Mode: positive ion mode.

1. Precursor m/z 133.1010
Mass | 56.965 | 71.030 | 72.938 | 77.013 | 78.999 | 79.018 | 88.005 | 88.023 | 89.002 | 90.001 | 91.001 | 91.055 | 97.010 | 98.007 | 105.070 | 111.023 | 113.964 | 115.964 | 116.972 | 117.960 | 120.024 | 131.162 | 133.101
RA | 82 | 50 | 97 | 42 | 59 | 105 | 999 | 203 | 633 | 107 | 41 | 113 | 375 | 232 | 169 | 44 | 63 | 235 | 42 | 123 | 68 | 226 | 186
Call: Ion formula probably C10H13+. May be an in-source fragment. Some main peaks are unassigned, so the spectrum may be mixed. tR 36.7 min.

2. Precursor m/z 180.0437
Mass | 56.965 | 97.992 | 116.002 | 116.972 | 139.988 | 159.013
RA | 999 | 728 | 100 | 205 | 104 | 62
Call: Likely calcium adduct ion: CaC6H10N3O+. (p = 0.94). tR 36.7 min.

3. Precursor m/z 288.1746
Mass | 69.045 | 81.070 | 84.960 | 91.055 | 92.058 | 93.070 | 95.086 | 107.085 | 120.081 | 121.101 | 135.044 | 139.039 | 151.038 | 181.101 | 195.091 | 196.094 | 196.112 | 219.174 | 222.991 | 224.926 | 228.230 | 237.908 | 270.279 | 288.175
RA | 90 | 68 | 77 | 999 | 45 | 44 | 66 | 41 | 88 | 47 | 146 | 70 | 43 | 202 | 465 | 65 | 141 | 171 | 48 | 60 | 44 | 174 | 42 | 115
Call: [M+H]+ of C21H21N; best candidate, uncertain: Tribenzylamine, c1ccc(CN(Cc2ccccc2)Cc2ccccc2)cc1. (p = 0.61). tR 36.7 min.
Chance of each structure for C21H21N [M+H]+: 61% Tribenzylamine, c1ccc(CN(Cc2ccccc2)Cc2ccccc2)cc1 | 5% N-benzyl-2-(4-phenylphenyl)ethanamine, c1ccc(CNCCc2ccc(-c3ccccc3)cc2)cc1 | 34% not listed
Peak formulas, by exact mass: 81.070: C6H9+ | 91.055: C7H7+ | 93.070: C7H9+ | 95.086: C7H11+ | 107.085: C8H11+ | 120.081: C8H10N+ | 121.101: C9H13+ | 181.101: C14H13+ | 196.112: C14H14N+ | 288.175: C21H22N+ precursor

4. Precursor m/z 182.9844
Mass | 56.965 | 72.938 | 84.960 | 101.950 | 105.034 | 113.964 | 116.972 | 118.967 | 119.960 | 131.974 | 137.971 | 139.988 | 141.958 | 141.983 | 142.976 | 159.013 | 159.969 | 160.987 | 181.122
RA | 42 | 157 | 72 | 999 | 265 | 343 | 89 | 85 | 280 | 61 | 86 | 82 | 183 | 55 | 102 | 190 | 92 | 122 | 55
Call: Likely inorganic or metal-containing ion. (p = 0.80). tR 36.5 min.

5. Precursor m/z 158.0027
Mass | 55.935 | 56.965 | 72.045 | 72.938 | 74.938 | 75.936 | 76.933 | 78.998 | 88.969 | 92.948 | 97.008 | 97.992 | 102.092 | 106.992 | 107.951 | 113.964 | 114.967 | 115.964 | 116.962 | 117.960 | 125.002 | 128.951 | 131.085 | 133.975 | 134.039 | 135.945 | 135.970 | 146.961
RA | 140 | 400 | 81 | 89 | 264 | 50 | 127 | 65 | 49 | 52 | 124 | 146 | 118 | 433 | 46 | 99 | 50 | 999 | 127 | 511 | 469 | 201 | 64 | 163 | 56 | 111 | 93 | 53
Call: Likely inorganic or metal-containing ion. (p = 0.80). tR 36.6 min.

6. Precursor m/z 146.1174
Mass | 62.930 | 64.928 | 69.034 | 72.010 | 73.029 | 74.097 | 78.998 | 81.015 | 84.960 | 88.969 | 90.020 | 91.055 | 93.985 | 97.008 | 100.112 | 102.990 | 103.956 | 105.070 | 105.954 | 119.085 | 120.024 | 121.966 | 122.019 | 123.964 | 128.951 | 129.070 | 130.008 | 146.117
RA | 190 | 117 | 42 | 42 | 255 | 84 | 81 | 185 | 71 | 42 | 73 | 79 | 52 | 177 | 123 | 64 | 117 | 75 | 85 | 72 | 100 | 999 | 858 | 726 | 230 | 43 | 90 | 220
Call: Ion formula probably C7H16NO2+. Some main peaks are unassigned, so the spectrum may be mixed. tR 36.6 min.

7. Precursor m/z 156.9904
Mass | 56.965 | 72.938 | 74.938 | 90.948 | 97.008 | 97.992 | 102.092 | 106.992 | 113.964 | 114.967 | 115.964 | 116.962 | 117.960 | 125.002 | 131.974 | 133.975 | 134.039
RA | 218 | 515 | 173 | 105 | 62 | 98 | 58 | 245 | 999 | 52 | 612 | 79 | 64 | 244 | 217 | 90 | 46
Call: Likely inorganic or metal-containing ion. (p = 0.80). tR 36.5 min.

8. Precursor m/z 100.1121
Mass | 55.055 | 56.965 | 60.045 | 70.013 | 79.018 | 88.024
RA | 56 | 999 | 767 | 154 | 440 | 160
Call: Ion formula probably C6H14N+. This spectrum alone may not be enough to confirm it. Some main peaks are unassigned, so the spectrum may be mixed. tR 36.4 min.

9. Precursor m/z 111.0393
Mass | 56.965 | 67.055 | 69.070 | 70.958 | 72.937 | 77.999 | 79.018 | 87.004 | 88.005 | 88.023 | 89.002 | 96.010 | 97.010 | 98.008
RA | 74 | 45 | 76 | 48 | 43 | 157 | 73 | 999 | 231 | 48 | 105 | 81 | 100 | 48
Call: No formula scored well. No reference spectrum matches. tR 36.7 min.

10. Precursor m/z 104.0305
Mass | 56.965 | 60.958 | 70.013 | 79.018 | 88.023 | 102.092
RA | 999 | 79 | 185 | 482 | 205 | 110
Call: No formula scored well. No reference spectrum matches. tR 36.5 min.

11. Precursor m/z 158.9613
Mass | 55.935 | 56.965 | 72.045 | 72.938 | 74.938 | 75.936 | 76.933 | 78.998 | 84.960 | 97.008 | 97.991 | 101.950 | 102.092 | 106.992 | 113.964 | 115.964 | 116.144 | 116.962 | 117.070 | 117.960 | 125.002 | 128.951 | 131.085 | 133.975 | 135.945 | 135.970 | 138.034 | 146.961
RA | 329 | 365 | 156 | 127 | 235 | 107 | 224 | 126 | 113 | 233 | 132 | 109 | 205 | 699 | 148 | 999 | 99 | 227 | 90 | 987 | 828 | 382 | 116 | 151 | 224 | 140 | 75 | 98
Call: Likely inorganic or metal-containing ion. (p = 0.80). tR 36.4 min.

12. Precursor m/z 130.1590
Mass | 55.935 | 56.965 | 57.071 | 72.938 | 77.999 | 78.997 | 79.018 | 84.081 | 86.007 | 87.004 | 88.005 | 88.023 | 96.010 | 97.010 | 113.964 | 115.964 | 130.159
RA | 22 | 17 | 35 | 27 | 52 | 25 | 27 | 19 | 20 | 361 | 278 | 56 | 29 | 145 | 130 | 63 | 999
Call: Ion formula probably C8H20N+. This spectrum alone may not be enough to confirm it. tR 36.5 min.

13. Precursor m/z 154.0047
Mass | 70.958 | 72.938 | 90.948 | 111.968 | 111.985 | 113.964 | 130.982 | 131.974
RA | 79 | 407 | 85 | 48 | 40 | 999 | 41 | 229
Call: Likely inorganic or metal-containing ion. (p = 0.80). tR 36.6 min.

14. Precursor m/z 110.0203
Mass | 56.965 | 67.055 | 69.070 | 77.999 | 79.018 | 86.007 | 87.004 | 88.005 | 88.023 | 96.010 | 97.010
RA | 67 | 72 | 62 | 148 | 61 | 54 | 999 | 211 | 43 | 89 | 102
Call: Likely magnesium adduct ion: MgC2H4N3O+. (p = 0.91). tR 36.5 min.

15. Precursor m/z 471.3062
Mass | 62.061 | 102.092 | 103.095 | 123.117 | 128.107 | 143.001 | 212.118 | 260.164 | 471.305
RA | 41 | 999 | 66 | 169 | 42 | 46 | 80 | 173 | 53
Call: C24H43N2O7+; most likely C24H42N2O7 as [M+H]+. No structure assigned. (p = 0.76). tR 36.7 min.
Peak formulas, by exact mass: 62.061: C2H8NO+ | 102.092: C5H12NO+ | 123.117: C9H15+ | 128.107: C7H14NO+ | 471.305: C24H43N2O7+ precursor

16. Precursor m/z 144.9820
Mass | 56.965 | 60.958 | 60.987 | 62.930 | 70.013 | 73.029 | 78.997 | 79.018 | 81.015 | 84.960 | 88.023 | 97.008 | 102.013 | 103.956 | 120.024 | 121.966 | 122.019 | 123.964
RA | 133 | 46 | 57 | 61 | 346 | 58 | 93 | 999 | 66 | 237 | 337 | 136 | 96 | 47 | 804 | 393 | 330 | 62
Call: Neutral losses: C2H4O2 to 84.960. No formula scored well. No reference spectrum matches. tR 36.6 min.

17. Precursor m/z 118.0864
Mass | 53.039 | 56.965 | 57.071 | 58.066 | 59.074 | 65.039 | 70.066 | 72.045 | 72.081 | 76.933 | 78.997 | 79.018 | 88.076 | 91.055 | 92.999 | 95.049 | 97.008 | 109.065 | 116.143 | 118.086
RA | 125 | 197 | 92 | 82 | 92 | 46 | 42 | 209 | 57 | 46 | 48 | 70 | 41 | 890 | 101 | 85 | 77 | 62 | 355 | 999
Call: Ion formula probably C5H12NO2+. tR 36.5 min.

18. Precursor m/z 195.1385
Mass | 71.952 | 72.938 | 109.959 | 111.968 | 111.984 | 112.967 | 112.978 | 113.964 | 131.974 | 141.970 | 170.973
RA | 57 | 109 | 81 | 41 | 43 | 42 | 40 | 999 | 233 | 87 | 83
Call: C12H19O2+; most likely C12H18O2 as [M+H]+. No structure assigned. Some main peaks are unassigned, so the spectrum may be mixed. tR 36.7 min.

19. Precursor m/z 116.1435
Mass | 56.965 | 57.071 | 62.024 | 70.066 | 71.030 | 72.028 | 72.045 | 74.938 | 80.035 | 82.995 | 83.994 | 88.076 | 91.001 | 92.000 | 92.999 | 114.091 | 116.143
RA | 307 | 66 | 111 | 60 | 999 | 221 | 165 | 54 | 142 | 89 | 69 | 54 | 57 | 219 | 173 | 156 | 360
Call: Ion formula probably C7H18N+. This spectrum alone may not be enough to confirm it. Some main peaks are unassigned, so the spectrum may be mixed. tR 36.4 min.

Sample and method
Organism or sample type: Nelumbo nucifera
Mass spectrometer: Q Exactive
Study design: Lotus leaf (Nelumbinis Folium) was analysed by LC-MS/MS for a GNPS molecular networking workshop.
Run details: material: leaf; method: Q Exactive
Data set: Workshop molecular network
